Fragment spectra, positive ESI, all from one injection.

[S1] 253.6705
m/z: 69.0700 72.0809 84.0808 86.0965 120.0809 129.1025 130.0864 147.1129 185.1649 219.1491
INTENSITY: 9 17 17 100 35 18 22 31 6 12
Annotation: No confident formula. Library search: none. Eluted at 3.6 min.

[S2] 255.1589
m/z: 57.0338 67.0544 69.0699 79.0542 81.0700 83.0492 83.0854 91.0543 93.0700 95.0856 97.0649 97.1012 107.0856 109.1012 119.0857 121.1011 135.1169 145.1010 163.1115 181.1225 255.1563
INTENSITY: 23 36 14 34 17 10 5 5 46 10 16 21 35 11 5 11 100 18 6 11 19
label: [C3H5O+] [C5H7+] [C5H9+] [C6H7+] [C6H9+] [C5H7O+] [C6H11+] [C7H7+] [C7H9+] [C7H11+] [C6H9O+] [C7H13+] [C8H11+] [C8H13+] [C9H11+] [C9H13+] [C10H15+] [C11H13+] [C11H15O+ (loss of C3H8O3)] [C11H17O2+ (loss of C3H6O2)] [C14H23O4+ precursor]
Annotation: C14H23O4+; most likely C14H22O4 as [M+H]+. No structure assigned. (p = 0.71). Eluted at 7.0 min.

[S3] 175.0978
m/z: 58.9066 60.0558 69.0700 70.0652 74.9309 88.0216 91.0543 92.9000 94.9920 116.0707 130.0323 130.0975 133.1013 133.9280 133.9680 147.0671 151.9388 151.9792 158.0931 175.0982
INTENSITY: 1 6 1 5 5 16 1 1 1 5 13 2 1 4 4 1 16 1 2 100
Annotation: Fragments with one fitting formula: 133.1013 C10H13+, 70.0652 C4H8N+, 69.0700 C5H9+. Often a marker: 70.0652 (proline immonium); isomers are possible. No confident formula. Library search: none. Eluted at 5.5 min.

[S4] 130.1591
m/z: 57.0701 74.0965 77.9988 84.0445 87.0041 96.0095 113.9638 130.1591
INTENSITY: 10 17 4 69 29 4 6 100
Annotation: The ion is C8H20N+. Eluted at 3.5 min.

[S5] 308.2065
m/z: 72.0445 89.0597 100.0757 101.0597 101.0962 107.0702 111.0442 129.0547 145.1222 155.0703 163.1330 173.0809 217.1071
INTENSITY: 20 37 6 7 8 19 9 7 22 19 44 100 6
label: - [C4H9O2+] - [C5H9O2+] [C6H13O+] [C4H11O3+] [C6H7O2+] [C6H9O3+] [C8H17O2+] [C8H11O3+] [C8H19O3+] - -
Annotation: The ion is C14H30NO6+. (p = 1.00). Eluted at 7.9 min.

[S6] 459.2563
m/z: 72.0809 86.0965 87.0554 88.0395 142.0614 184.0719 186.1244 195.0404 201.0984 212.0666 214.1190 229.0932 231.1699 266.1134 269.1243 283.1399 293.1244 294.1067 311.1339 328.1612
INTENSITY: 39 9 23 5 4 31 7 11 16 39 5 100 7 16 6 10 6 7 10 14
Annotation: Fragments with one fitting formula: 88.0395 C3H6NO2+, 87.0554 C3H7N2O+, 86.0965 C5H12N+, 72.0809 C4H10N+. No confident formula. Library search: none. Eluted at 3.7 min.

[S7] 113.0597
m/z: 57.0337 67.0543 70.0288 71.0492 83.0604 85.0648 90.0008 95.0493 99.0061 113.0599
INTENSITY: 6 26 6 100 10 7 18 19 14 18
label: [C3H5O+ (loss of C3H4O)] [C5H7+ (loss of CH2O2)] - [C4H7O+ (loss of C2H2O)] - [C5H9O+ (loss of CO)] - [C6H7O+ (loss of H2O)] - [C6H9O2+ precursor]
Annotation: C6H9O2+; most likely C6H8O2 as [M+H]+. No structure assigned. (p = 0.71). Eluted at 3.6 min.

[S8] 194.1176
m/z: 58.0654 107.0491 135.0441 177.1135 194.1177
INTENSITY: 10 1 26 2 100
label: [C3H8N+] [C7H7O+ (loss of C4H9NO)] [C8H7O2+ (loss of C3H9N)] - [C11H16NO2+ precursor]
Annotation: [M]+ of C11H16NO2; a weak lead is (4-carboxyphenyl)methyl-trimethylazanium, C[N+](C)(C)Cc1ccc(C(=O)O)cc1 or something close to it. (p = 0.52). Eluted at 7.6 min.
Candidates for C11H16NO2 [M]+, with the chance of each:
- 0.35 (4-carboxyphenyl)methyl-trimethylazanium, C[N+](C)(C)Cc1ccc(C(=O)O)cc1
- 0.06 (3-carboxyphenyl)methyl-trimethylazanium, C[N+](C)(C)Cc1cccc(C(=O)O)c1
- 0.59 not listed

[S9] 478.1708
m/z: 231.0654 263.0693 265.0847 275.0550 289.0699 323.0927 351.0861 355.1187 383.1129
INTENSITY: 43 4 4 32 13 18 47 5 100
label: [C13H11O4+] - - [C14H11O6+] [C15H13O6+] - [C20H15O6+] [C20H19O6+] [C21H19O7+ (loss of C2H9NO3)]
Annotation: C23H28NO10+; most likely C23H24O10 as [M+NH4]+. No structure assigned. (p = 0.75). Eluted at 7.8 min.
Candidates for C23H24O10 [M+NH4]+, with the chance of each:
- 0.11 C=C(C=O)C1Cc2oc(cc2C(=O)OC)C2OC2(C)CC2OC(=O)C3(OC23)C(OC(C)=O)C1
- 0.89 not listed

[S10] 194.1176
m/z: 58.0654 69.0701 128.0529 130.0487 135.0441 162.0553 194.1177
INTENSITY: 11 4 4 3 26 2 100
label: [C3H8N+] [C5H9+] - - [C8H7O2+ (loss of C3H9N)] - [C11H16NO2+ precursor]
Annotation: [M]+ of C11H16NO2; a weak lead is (4-carboxyphenyl)methyl-trimethylazanium, C[N+](C)(C)Cc1ccc(C(=O)O)cc1 or something close to it. (p = 0.52). Eluted at 6.5 min.
Candidates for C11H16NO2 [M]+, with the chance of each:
- 0.34 (4-carboxyphenyl)methyl-trimethylazanium, C[N+](C)(C)Cc1ccc(C(=O)O)cc1
- 0.06 (3-carboxyphenyl)methyl-trimethylazanium, C[N+](C)(C)Cc1cccc(C(=O)O)c1
- 0.60 not listed

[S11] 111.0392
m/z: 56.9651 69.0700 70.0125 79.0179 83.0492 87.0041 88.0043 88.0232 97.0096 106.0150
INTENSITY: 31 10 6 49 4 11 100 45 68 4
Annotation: No confident formula. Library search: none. Eluted at 5.1 min.

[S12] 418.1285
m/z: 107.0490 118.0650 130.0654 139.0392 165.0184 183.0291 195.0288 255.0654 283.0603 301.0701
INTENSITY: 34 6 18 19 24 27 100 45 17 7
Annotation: Formula candidates: C24H20NO6+ (100% of fragment height). The first would be C24H19NO6 as [M+H]+. If C24H20NO6+: peaks explained: 301.0701 C16H13O6+, 283.0603 C16H11O5+, 255.0654 C15H11O4+, 195.0288 C9H7O5+, 183.0291 C8H7O5+, 165.0184 C8H5O4+, 139.0392 C7H7O3+, 130.0654 C9H8N+, 118.0650 C8H8N+, 107.0490 C7H7O+. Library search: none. Eluted at 6.7 min.

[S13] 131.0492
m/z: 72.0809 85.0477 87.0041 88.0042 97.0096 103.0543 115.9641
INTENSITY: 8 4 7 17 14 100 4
label: - - - - - [C8H7+ (loss of CO)] -
Annotation: Likely Cinnamic acid, O=C(O)C=Cc1ccccc1 (C9H8O2, [M+H-H2O]+). (p = 0.73). Eluted at 2.1 min.
Candidates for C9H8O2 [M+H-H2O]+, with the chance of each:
- 0.73 Cinnamic acid, O=C(O)C=Cc1ccccc1
- 0.27 not listed

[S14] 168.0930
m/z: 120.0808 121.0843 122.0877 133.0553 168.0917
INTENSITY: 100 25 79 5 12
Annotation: Mass differences fit CH2O2 to 122.0877. No confident formula. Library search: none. Eluted at 2.1 min.

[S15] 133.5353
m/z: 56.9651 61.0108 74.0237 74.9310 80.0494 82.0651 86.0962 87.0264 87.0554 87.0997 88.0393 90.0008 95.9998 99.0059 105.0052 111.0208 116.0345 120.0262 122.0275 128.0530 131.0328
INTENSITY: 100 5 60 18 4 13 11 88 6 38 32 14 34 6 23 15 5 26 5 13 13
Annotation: No confident formula. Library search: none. Eluted at 1.9 min.

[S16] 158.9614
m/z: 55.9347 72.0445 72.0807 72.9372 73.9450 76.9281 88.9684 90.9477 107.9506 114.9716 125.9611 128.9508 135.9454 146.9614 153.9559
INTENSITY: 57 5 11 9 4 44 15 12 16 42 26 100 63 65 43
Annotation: Reads as inorganic or metal-containing ion. (p = 0.80). Eluted at 6.8 min.

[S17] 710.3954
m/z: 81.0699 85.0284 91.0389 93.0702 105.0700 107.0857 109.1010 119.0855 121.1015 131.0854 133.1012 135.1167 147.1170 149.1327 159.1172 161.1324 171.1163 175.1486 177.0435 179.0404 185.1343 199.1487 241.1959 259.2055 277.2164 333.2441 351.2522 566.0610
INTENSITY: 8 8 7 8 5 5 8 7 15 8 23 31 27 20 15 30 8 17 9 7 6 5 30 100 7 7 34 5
label: [C6H9+] [C4H5O2+] [C3H7O3+] [C7H9+] [C8H9+] [C8H11+] [C8H13+] [C9H11+] [C9H13+] [C10H11+] [C10H13+] [C10H15+] [C11H15+] [C11H17+] [C12H15+] [C12H17+] [C13H15+] [C13H19+] - - - [C15H19+] [C18H25+] [C18H27O+] [C18H29O2+] - [C21H35O4+] -
Annotation: C33H60NO15+; most likely C33H56O15 as [M+NH4]+. No structure assigned. (p = 0.80). Eluted at 8.0 min.

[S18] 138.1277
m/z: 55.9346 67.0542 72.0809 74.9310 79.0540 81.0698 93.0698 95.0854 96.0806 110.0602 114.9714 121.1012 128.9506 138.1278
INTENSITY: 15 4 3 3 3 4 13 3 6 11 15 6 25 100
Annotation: The ion is C9H16N+. May be an in-source fragment. Eluted at 6.0 min.

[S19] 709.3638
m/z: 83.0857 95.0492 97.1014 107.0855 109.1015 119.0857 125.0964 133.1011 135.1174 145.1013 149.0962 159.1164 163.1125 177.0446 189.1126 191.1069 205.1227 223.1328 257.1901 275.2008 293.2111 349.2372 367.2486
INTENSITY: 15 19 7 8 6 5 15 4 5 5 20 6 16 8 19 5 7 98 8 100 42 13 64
label: [C6H11+] [C6H7O+] [C7H13+] [C8H11+] [C8H13+] [C9H11+] [C8H13O+] [C10H13+] [C10H15+] [C11H13+] [C10H13O+] [C12H15+] [C11H15O+] - [C9H17O4+] [C12H15O2+] [C13H17O2+] [C13H19O3+] [C18H25O+] [C18H27O2+] [C18H29O3+] [C21H33O4+] [C21H35O5+]
Annotation: Best ion formula, uncertain: C33H57O16+. Another ion of the same compound would help confirm this. (p = 0.73). Eluted at 7.1 min.

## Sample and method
Species: Arabidopsis thaliana
Instrument: Q Exactive
Sample: genotype: tt4-2 mutant expressing kava CHS
Study: Expression of kava SPS1, SPS2, and CHS in Arabidopsis thaliana
